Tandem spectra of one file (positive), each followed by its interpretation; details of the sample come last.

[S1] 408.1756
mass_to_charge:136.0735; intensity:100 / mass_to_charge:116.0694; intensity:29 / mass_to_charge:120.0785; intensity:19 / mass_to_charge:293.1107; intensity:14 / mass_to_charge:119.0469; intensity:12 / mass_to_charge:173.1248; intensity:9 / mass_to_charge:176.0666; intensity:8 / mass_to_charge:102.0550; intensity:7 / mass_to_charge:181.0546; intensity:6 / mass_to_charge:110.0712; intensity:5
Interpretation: [M+H]+ of C19H25N3O7; a weak lead is Tyr-Glu-Pro, NC(Cc1ccc(O)cc1)C(=O)NC(CCC(=O)O)C(=O)N1CCCC1C(=O)O or something close to it. Likely class: Carboxylic acids and derivatives. RT 1.7 min.
Peak formulas, by exact mass: 102.0550 = C4H8NO2+; 116.0694 = C5H10NO2+; 136.0735 = C8H10NO+; 293.1107 = C14H17N2O5+
Chance of each structure for C19H25N3O7 [M+H]+: Tyr-Glu-Pro, NC(Cc1ccc(O)cc1)C(=O)NC(CCC(=O)O)C(=O)N1CCCC1C(=O)O (0.23); something else (0.77)

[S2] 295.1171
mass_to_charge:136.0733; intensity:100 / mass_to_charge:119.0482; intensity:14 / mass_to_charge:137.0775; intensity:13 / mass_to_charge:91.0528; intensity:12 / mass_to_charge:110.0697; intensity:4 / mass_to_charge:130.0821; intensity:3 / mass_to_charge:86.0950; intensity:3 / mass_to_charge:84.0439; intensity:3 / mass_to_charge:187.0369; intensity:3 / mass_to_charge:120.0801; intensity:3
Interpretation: Ion formula probably C15H19O6+. The call may need more than this one scan. RT 2.2 min.

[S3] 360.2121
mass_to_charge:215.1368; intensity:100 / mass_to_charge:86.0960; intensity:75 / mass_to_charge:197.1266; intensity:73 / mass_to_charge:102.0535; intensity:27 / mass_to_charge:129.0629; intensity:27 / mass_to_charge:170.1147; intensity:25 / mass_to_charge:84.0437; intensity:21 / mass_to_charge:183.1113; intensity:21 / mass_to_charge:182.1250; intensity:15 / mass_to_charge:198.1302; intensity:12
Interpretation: [M+H]+ of C16H29N3O6; a weak lead is Glu-Ile-Val, CCC(C)C(NC(=O)C(N)CCC(=O)O)C(=O)NC(C(=O)O)C(C)C or something close to it. Likely class: Polypeptides. RT 2.3 min.
Peak formulas, by exact mass: 84.0437 = C4H6NO+; 86.0960 = C5H12N+; 102.0535 = C4H8NO2+; 170.1147 = C9H16NO2+; 183.1113 = C9H15N2O2+; 197.1266 = C10H17N2O2+; 215.1368 = C10H19N2O3+
Chance of each structure for C16H29N3O6 [M+H]+: Glu-Ile-Val, CCC(C)C(NC(=O)C(N)CCC(=O)O)C(=O)NC(C(=O)O)C(C)C (0.34); Glu-Leu-Val, CC(C)CC(NC(=O)C(N)CCC(=O)O)C(=O)NC(C(=O)O)C(C)C (0.09); something else (0.57)

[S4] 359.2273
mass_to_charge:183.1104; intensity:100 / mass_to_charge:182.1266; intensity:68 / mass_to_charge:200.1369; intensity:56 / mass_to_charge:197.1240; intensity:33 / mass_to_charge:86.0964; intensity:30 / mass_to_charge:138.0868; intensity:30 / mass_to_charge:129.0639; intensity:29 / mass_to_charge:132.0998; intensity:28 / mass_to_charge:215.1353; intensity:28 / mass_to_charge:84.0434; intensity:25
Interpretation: [M+H]+ of C16H30N4O5; a weak lead is Gln-Val-Leu, CC(C)CC(NC(=O)C(NC(=O)C(N)CCC(N)=O)C(C)C)C(=O)O or something close to it. RT 2.3 min.
Peak formulas, by exact mass: 84.0434 = C4H6NO+; 86.0964 = C5H12N+; 129.0639 = C5H9N2O2+; 132.0998 = C6H14NO2+; 138.0868 = C3H12N3O3+; 182.1266 = C9H16N3O+; 183.1104 = C9H15N2O2+; 197.1240 = C5H17N4O4+; 200.1369 = C9H18N3O2+; 215.1353 = C10H19N2O3+
Chance of each structure for C16H30N4O5 [M+H]+: Gln-Val-Leu, CC(C)CC(NC(=O)C(NC(=O)C(N)CCC(N)=O)C(C)C)C(=O)O (0.37); Gln-Val-Ile, CCC(C)C(NC(=O)C(NC(=O)C(N)CCC(N)=O)C(C)C)C(=O)O (0.11); something else (0.52)

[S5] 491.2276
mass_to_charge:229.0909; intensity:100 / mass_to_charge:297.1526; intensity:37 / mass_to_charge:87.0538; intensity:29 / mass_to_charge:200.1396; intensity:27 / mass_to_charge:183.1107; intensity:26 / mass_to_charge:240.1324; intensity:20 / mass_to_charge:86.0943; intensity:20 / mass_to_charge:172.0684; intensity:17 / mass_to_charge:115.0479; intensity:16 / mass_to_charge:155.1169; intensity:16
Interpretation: Likely formula C19H34N6O7S ([M+H]+, ion C19H35N6O7S+). Likely class: Polypeptides. RT 2.3 min.
Peak formulas, by exact mass: 86.0943 = C5H12N+; 87.0538 = C3H7N2O+; 155.1169 = C8H15N2O+; 183.1107 = C9H15N2O2+; 229.0909 = C8H13N4O4+; 240.1324 = C11H18N3O3+; 297.1526 = C13H21N4O4+

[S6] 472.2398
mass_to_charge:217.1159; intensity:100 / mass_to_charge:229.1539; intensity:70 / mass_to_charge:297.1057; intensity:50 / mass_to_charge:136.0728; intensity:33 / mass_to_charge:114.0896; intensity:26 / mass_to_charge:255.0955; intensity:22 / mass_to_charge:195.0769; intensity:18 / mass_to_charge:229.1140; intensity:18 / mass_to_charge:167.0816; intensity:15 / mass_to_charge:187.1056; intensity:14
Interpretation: Likely formula C20H33N5O8 ([M+H]+, ion C20H34N5O8+). RT 2.3 min.
Peak formulas, by exact mass: 114.0896 = C6H12NO+; 187.1056 = C8H15N2O3+; 195.0769 = C12H9N3+•; 217.1159 = C9H17N2O4+; 229.1140 = C8H15N5O3+•; 229.1539 = C11H21N2O3+; 255.0955 = C11H15N2O5+; 297.1057 = C13H17N2O6+
Chance of each structure for C20H33N5O8 [M+H]+: CC(=O)NC(C(=O)NC(CC(N)=O)C(=O)N1CCCC1C(=O)NC(C(=O)O)C(C)O)C(C)C (in silico) (0.17); something else (0.83)

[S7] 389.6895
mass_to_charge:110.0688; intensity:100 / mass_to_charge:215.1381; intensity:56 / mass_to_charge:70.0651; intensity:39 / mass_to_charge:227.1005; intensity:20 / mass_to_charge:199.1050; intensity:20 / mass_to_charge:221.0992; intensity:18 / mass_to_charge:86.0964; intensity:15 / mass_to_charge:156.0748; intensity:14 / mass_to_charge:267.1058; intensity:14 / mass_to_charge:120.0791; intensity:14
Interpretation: Low-mass fragments fit 86.0964 C5H12N+, 70.0651 C4H8N+. No confident formula. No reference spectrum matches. RT 2.4 min.

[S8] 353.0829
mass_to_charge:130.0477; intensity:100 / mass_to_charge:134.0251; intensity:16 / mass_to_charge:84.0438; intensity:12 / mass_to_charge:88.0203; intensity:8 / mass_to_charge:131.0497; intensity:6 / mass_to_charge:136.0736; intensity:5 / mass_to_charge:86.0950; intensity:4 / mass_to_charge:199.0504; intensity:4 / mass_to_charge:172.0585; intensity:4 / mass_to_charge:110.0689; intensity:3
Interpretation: Ion formula probably C12H21N2O6S2+. RT 2.4 min.
Peak formulas, by exact mass: 84.0438 = C4H6NO+; 86.0950 = C5H12N+; 88.0203 = C3H6NS+; 130.0477 = C5H8NO3+; 134.0251 = C4H8NO2S+; 136.0736 = C8H10NO+
Chance of each structure for C12H20N2O6S2 [M+H]+: CSCSCC(NC(=O)CCC(NC(C)=O)C(=O)O)C(=O)O (in silico) (0.10); something else (0.90)

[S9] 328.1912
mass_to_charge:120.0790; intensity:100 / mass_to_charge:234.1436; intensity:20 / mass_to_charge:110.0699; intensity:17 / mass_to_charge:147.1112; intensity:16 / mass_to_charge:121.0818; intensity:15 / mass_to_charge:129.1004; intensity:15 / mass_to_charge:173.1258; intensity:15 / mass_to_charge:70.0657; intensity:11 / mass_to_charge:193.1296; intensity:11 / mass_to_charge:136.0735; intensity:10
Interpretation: Ion formula probably C20H26NO3+. The call may need more than this one scan. RT 2.4 min.

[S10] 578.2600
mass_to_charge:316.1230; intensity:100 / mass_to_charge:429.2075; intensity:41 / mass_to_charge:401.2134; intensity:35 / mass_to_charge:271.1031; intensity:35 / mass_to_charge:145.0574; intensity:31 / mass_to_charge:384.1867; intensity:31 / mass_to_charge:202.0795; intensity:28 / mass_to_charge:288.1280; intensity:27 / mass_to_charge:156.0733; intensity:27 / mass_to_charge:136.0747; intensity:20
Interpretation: Likely formula C22H39N7O9S ([M+H]+, ion C22H40N7O9S+). Likely class: Polypeptides. This scan alone may not settle the call. RT 2.5 min.
Peak formulas, by exact mass: 136.0747 = C8H10NO+; 202.0795 = C7H12N3O4+

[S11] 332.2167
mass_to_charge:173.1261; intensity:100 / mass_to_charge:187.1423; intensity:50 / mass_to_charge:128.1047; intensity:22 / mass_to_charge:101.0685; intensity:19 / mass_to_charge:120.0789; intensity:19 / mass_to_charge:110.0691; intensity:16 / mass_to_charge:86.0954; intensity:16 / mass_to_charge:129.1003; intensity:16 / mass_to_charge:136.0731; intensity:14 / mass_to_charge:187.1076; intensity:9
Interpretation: Likely formula C15H29N3O5 ([M+H]+, ion C15H30N3O5+). RT 2.5 min.
Peak formulas, by exact mass: 86.0954 = C5H12N+; 110.0691 = C5H8N3+; 128.1047 = C7H14NO+; 129.1003 = C6H13N2O+; 136.0731 = C8H10NO+; 173.1261 = C8H17N2O2+; 187.1423 = C9H19N2O2+
Chance of each structure for C15H29N3O5 [M+H]+: Thr-Val-Ile, CCC(C)C(NC(=O)C(NC(=O)C(N)C(C)O)C(C)C)C(=O)O (0.19); Thr-Val-Leu, CC(C)CC(NC(=O)C(NC(=O)C(N)C(C)O)C(C)C)C(=O)O (0.17); something else (0.64)

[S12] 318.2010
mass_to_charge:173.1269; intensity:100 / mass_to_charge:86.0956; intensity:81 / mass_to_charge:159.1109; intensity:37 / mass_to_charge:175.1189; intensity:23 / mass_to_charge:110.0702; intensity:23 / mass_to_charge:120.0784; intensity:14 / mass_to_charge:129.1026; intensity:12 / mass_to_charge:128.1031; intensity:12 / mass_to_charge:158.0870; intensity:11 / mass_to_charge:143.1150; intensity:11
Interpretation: [M+H]+ of C14H27N3O5; a weak lead is Ser-Val-Ile, CCC(C)C(NC(=O)C(NC(=O)C(N)CO)C(C)C)C(=O)O or something close to it. RT 2.5 min.
Peak formulas, by exact mass: 86.0956 = C5H12N+; 110.0702 = C5H8N3+; 159.1109 = C7H15N2O2+; 173.1269 = C8H17N2O2+
Chance of each structure for C14H27N3O5 [M+H]+: Ser-Ile-Val, CCC(C)C(NC(=O)C(N)CO)C(=O)NC(C(=O)O)C(C)C (0.10); Ser-Leu-Val, CC(C)CC(NC(=O)C(N)CO)C(=O)NC(C(=O)O)C(C)C (0.06); Ser-Val-Ile, CCC(C)C(NC(=O)C(NC(=O)C(N)CO)C(C)C)C(=O)O (0.04); something else (0.80)

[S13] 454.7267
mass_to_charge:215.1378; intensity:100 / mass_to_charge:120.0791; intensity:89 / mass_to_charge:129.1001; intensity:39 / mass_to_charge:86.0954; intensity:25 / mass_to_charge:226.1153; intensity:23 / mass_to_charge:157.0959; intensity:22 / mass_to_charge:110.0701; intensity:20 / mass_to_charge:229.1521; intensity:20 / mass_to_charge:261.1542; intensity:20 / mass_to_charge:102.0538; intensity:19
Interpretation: Low-mass fragments fit 102.0538 C4H8NO2+, 86.0954 C5H12N+. No confident formula. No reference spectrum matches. RT 2.6 min.

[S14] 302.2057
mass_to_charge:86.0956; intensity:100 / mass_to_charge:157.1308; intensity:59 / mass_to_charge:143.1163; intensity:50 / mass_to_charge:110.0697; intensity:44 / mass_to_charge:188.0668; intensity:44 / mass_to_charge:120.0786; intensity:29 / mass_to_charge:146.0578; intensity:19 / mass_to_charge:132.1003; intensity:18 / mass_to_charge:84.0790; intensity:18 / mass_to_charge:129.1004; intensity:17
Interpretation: Ion formula probably C14H28N3O4+. RT 2.6 min.
Peak formulas, by exact mass: 84.0790 = C5H10N+; 86.0956 = C5H12N+; 110.0697 = C5H8N3+; 129.1004 = C6H13N2O+; 132.1003 = C6H14NO2+; 143.1163 = C7H15N2O+; 146.0578 = C9H8NO+; 157.1308 = C8H17N2O+
Chance of each structure for C14H27N3O4 [M+H]+: Gly-Ile-Ile, CCC(C)C(NC(=O)C(NC(=O)CN)C(C)CC)C(=O)O (0.15); Ala-Val-Ile, CCC(C)C(NC(=O)C(NC(=O)C(C)N)C(C)C)C(=O)O (0.05); Gly-Ile-Leu, CCC(C)C(NC(=O)CN)C(=O)NC(CC(C)C)C(=O)O (0.04); Ala-Ile-Val, CCC(C)C(NC(=O)C(C)N)C(=O)NC(C(=O)O)C(C)C (0.04); something else (0.72)

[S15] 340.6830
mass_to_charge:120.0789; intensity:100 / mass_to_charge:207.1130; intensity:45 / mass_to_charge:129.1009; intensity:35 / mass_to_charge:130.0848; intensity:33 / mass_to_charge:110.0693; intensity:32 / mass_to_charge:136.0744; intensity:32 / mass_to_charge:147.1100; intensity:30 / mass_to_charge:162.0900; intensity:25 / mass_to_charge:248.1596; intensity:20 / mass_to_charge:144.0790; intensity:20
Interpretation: No confident formula. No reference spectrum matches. RT 2.6 min.

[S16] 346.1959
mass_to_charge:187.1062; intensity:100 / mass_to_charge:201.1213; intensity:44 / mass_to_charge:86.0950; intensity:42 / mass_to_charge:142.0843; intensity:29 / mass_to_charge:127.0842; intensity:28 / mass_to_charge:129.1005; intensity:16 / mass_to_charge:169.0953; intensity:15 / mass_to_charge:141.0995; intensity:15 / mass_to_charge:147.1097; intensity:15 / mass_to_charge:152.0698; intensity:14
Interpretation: [M+H]+ of C15H27N3O6; a weak lead is Leu-Asp-Val, CC(C)CC(N)C(=O)NC(CC(=O)O)C(=O)NC(C(=O)O)C(C)C or something close to it. RT 2.6 min.
Peak formulas, by exact mass: 86.0950 = C5H12N+; 127.0842 = C6H11N2O+; 129.1005 = C6H13N2O+; 142.0843 = C7H12NO2+; 152.0698 = C8H10NO2+; 169.0953 = C8H13N2O2+; 187.1062 = C8H15N2O3+; 201.1213 = C9H17N2O3+

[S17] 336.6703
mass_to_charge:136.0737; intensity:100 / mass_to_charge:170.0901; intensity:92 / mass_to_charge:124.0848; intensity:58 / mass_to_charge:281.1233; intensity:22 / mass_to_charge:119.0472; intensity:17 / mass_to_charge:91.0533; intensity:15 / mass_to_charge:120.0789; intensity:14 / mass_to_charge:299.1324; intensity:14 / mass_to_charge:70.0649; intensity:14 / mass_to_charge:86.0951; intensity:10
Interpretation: Low-mass fragments fit 91.0533 C7H7+, 86.0951 C5H12N+, 70.0649 C4H8N+. No confident formula. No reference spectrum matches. RT 2.6 min.

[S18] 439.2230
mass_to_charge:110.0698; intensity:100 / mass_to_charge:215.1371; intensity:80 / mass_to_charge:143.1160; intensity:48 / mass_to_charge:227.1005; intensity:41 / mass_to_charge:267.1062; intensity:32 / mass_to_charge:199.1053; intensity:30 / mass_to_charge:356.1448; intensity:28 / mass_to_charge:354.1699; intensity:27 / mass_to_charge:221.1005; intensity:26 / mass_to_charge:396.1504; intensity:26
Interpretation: No confident formula. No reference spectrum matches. RT 2.6 min.

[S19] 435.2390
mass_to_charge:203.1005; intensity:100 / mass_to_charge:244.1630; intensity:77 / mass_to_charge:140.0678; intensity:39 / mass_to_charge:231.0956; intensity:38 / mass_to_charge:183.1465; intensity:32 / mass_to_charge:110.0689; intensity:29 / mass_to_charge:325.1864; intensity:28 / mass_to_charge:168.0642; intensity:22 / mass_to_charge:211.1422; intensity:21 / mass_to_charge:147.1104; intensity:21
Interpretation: Likely magnesium adduct ion: MgC15H38N3O8Na+. RT 2.6 min.

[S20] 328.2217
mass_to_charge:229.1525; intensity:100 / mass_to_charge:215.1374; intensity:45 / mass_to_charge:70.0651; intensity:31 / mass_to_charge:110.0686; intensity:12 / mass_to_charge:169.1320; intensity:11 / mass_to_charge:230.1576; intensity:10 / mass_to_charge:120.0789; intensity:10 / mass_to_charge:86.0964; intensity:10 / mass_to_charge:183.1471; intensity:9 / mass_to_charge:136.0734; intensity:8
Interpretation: [M+H]+ of C16H29N3O4; a weak lead is CCC(C)C(NC(=O)C1CCCN1C(=O)C(N)C(C)C)C(=O)O or something close to it. RT 2.7 min.
Peak formulas, by exact mass: 70.0651 = C4H8N+; 86.0964 = C5H12N+; 136.0734 = C8H10NO+; 169.1320 = C9H17N2O+; 183.1471 = C10H19N2O+; 215.1374 = C10H19N2O3+; 229.1525 = C11H21N2O3+
Chance of each structure for C16H29N3O4 [M+H]+: CCC(C)C(NC(=O)C1CCCN1C(=O)C(N)C(C)C)C(=O)O (0.32); Diprotin B, CC(C)CC(NC(=O)C1CCCN1C(=O)C(N)C(C)C)C(=O)O (0.21); Ile-Pro-Val, CCC(C)C(N)C(=O)N1CCCC1C(=O)NC(C(=O)O)C(C)C (0.04); something else (0.43)

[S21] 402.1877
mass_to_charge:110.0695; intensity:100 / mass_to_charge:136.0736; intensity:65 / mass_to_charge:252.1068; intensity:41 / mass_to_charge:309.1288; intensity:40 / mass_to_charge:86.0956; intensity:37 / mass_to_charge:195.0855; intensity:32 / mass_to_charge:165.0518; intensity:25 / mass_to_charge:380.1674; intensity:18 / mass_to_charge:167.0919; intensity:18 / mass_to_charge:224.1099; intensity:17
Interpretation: Low-mass fragments fit 86.0956 C5H12N+. No confident formula. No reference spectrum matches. RT 2.7 min.

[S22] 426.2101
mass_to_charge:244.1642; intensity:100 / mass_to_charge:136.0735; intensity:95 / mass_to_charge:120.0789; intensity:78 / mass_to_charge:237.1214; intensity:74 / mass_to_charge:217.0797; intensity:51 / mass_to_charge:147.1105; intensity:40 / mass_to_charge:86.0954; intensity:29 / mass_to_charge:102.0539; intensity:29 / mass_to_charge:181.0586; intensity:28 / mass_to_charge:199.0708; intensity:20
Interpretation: Low-mass fragments fit 147.1105 C6H15N2O2+, 102.0539 C4H8NO2+, 86.0954 C5H12N+. No confident formula. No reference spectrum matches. RT 2.7 min.

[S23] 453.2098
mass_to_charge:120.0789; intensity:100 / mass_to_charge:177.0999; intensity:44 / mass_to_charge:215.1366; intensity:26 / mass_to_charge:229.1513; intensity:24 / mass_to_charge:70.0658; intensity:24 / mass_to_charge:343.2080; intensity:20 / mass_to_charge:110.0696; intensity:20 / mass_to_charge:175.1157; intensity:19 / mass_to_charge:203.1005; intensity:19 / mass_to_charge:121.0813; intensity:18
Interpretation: No confident formula. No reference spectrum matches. RT 2.7 min.

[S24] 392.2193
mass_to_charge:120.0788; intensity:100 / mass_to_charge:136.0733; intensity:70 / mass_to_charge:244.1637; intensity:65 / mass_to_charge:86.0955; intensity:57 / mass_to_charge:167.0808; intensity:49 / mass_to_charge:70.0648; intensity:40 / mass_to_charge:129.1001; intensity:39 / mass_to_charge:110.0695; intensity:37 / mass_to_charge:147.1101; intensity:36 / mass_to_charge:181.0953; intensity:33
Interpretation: [M+H]+ of C20H29N3O5; a weak lead is Ile-Pro-Tyr, CCC(C)C(N)C(=O)N1CCCC1C(=O)NC(Cc1ccc(O)cc1)C(=O)O or something close to it. This scan alone may not settle the call. RT 2.7 min.
Peak formulas, by exact mass: 70.0648 = C4H8N+; 86.0955 = C5H12N+; 110.0695 = C5H8N3+; 129.1001 = C6H13N2O+; 136.0733 = C8H10NO+; 167.0808 = C8H11N2O2+; 181.0953 = C9H13N2O2+; 244.1637 = C11H22N3O3+
Chance of each structure for C20H29N3O5 [M+H]+: Ile-Pro-Tyr, CCC(C)C(N)C(=O)N1CCCC1C(=O)NC(Cc1ccc(O)cc1)C(=O)O (0.09); Leu-Pro-Tyr, CC(C)CC(N)C(=O)N1CCCC1C(=O)NC(Cc1ccc(O)cc1)C(=O)O (0.03); something else (0.88)

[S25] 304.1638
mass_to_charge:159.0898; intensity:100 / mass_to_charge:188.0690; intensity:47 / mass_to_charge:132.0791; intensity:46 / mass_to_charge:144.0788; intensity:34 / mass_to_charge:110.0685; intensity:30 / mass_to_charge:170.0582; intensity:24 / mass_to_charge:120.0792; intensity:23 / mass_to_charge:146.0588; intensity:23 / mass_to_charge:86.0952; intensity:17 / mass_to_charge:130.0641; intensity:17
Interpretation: [M+H]+ of C16H21N3O3; a weak lead is tryptophylvaline, CC(C)C(NC(=O)C(N)Cc1c[nH]c2ccccc12)C(=O)O or something close to it. Likely class: Carboxylic acids and derivatives. This scan alone may not settle the call. RT 2.7 min.
Peak formulas, by exact mass: 86.0952 = C5H12N+; 130.0641 = C9H8N+; 132.0791 = C9H10N+; 144.0788 = C10H10N+; 146.0588 = C9H8NO+; 159.0898 = C10H11N2+; 170.0582 = C11H8NO+; 188.0690 = C11H10NO2+
Chance of each structure for C16H21N3O3 [M+H]+: tryptophylvaline, CC(C)C(NC(=O)C(N)Cc1c[nH]c2ccccc12)C(=O)O (0.57); something else (0.43)

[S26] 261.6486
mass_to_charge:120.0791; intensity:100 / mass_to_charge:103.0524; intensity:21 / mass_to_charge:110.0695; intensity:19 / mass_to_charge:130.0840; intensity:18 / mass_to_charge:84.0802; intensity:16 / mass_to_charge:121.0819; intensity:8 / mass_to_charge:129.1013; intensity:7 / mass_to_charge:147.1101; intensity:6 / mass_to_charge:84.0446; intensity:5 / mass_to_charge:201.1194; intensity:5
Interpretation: No confident formula. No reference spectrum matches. RT 2.7 min.

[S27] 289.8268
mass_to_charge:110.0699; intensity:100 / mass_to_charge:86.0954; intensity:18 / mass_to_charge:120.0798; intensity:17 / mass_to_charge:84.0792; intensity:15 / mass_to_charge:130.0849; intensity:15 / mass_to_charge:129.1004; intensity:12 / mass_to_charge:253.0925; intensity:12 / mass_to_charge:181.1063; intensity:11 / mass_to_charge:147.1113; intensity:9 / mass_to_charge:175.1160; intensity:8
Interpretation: Low-mass fragments fit 86.0954 C5H12N+, 84.0792 C5H10N+. No confident formula. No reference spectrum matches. RT 2.7 min.

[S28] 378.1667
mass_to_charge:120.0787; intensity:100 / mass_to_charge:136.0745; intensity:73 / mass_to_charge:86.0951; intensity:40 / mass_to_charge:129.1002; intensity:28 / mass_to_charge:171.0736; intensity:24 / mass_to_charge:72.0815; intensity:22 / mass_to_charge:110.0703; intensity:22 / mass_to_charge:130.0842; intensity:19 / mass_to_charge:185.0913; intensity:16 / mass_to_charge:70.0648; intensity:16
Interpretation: Likely formula C18H23N3O6 ([M+H]+, ion C18H24N3O6+). This scan alone may not settle the call. RT 2.7 min.
Peak formulas, by exact mass: 70.0648 = C4H8N+; 86.0951 = C5H12N+; 110.0703 = C5H8N3+; 129.1002 = C6H13N2O+; 130.0842 = C6H12NO2+; 136.0745 = C8H10NO+; 171.0736 = C7H11N2O3+; 185.0913 = C8H13N2O3+
Chance of each structure for C18H23N3O6 [M+H]+: Asp-Pro-Phe, NC(CC(=O)O)C(=O)N1CCCC1C(=O)NC(Cc1ccccc1)C(=O)O (0.38); something else (0.62)

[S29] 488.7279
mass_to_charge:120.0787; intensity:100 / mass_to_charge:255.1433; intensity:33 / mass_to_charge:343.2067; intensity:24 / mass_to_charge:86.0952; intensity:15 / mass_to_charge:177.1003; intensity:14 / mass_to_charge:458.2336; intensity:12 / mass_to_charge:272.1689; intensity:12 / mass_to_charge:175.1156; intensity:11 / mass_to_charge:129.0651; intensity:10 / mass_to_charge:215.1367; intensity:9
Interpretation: Low-mass fragments fit 86.0952 C5H12N+. No confident formula. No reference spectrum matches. RT 2.7 min.

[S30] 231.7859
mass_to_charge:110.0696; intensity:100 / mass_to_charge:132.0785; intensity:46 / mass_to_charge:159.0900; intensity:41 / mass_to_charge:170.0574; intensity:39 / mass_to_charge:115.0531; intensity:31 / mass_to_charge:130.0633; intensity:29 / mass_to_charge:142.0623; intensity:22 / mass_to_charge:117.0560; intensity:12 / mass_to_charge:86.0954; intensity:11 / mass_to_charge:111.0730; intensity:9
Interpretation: No confident formula. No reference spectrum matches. RT 2.8 min.

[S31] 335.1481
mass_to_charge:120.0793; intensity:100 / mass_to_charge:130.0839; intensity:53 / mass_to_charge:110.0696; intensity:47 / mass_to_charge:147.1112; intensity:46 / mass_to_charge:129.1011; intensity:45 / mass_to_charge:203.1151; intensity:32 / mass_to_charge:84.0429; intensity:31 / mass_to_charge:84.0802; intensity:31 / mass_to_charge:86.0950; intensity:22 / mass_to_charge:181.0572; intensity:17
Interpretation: Low-mass fragments fit 86.0950 C5H12N+, 84.0802 C5H10N+. No confident formula. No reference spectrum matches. RT 2.8 min.

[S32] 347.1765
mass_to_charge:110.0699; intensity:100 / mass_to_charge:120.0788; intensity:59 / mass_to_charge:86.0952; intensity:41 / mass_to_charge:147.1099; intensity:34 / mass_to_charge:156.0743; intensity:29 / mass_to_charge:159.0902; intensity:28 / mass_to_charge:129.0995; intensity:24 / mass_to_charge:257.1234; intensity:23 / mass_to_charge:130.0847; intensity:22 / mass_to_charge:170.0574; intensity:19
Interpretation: Low-mass fragments fit 86.0952 C5H12N+. No confident formula. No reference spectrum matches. RT 2.8 min.

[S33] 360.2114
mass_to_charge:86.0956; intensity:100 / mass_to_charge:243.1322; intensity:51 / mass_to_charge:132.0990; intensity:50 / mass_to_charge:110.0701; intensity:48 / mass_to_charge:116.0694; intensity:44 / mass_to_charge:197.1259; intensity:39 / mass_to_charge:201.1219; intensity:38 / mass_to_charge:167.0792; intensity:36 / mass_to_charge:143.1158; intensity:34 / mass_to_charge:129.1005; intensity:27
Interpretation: [M+H]+ of C16H29N3O6; a weak lead is Glu-Leu-Val, CC(C)CC(NC(=O)C(N)CCC(=O)O)C(=O)NC(C(=O)O)C(C)C or something close to it. RT 2.8 min.
Peak formulas, by exact mass: 86.0956 = C5H12N+; 110.0701 = C5H8N3+; 116.0694 = C5H10NO2+; 129.1005 = C6H13N2O+; 143.1158 = C7H15N2O+; 167.0792 = C8H11N2O2+; 197.1259 = C10H17N2O2+; 201.1219 = C9H17N2O3+; 243.1322 = C11H19N2O4+
Chance of each structure for C16H29N3O6 [M+H]+: Val-Glu-Leu, CC(C)CC(NC(=O)C(CCC(=O)O)NC(=O)C(N)C(C)C)C(=O)O (0.11); Glu-Leu-Val, CC(C)CC(NC(=O)C(N)CCC(=O)O)C(=O)NC(C(=O)O)C(C)C (0.06); Val-Glu-Ile, CCC(C)C(NC(=O)C(CCC(=O)O)NC(=O)C(N)C(C)C)C(=O)O (0.06); Glu-Val-Leu, CC(C)CC(NC(=O)C(NC(=O)C(N)CCC(=O)O)C(C)C)C(=O)O (0.04); Glu-Ile-Val, CCC(C)C(NC(=O)C(N)CCC(=O)O)C(=O)NC(C(=O)O)C(C)C (0.03); something else (0.70)

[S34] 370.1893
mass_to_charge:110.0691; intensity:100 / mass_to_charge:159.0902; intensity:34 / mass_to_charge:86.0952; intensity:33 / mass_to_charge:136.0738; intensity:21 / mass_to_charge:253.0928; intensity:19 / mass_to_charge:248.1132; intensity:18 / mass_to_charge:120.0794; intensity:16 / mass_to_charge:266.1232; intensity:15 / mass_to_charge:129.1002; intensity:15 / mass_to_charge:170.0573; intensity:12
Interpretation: Low-mass fragments fit 86.0952 C5H12N+. No confident formula. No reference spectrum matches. RT 2.8 min.

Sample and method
Source: Mus musculus
Acquired on: impact
Method: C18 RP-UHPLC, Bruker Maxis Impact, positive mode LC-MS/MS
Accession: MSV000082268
